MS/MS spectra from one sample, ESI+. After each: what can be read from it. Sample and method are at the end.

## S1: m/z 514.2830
462.2655 69
460.2504 44 C26H38NO4S+ (3 H2O lost)
353.2450 40 C24H33O2+ (C2H11NO5S lost)
337.2534 63 C21H37OS+ (C5H7NO6 lost)
336.2391 25
335.2368 100 C24H31O+ (C2H13NO6S lost)
319.2408 23 C24H31+ (C2H13NO7S lost)
227.1422 48 C16H19O+
213.1640 27
211.1464 26 C16H19+
209.1311 29 C16H17+
208.0648 99
199.1463 30
126.0208 70 C2H8NO3S+
Interpretation: Tentative composition C26H44NO7S+. Likely class: Steroids and steroid derivatives. tR 3.9 min.

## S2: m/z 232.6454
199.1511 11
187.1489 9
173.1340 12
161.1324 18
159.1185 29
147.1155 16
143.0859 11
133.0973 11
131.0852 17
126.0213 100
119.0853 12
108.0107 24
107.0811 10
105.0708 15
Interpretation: Not annotated. tR 4.5 min.

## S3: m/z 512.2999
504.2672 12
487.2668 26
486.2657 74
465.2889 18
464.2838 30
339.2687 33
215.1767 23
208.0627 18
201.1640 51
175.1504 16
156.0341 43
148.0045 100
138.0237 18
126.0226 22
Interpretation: Tentative composition C27H46NO6S+. A better scan would help confirm this. tR 4.6 min.

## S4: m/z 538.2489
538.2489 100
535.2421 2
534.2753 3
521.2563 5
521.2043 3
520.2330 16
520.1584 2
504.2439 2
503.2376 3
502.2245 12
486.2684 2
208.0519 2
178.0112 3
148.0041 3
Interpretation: Unassigned. tR 4.6 min.

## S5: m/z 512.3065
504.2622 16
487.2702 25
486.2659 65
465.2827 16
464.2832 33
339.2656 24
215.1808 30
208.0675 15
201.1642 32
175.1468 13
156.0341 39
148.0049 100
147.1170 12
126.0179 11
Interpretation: Small ions: 147.1170 C11H15+, 126.0179 C5H4NO3+. tR 4.6 min.

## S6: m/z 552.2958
552.2971 9 precursor
535.2974 7
534.2953 23
532.3116 12
518.1982 7
517.2763 15
516.2729 41
499.2772 7
498.2629 19
475.3318 24
473.3212 8 C27H46NaO5+ (HNO2S lost)
202.0651 12
178.0145 100 C3H9NNaO4S+
160.0029 17
Interpretation: Tentative composition C27H47NNaO7S+. tR 4.7 min.

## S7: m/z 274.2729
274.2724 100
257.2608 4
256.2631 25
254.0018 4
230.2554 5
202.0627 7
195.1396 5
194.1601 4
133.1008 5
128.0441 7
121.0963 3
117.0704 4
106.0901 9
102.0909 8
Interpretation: Ion formula C16H36NO2+; adduct and structure open. tR 4.8 min.

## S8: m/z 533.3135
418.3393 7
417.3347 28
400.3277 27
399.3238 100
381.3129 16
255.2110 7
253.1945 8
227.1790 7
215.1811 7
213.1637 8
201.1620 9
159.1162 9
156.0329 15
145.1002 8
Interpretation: Ion formula C27H49O8S+; adduct and structure open. Some main peaks are unassigned, so the spectrum may be mixed. tR 4.8 min.

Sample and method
Source given for the study: animalia
Mass spectrometer: maXis
Preparation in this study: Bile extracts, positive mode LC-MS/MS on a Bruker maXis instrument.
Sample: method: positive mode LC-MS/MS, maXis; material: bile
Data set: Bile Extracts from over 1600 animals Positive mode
Keywords: Bile Acids, Animals, Bile Salts
Repository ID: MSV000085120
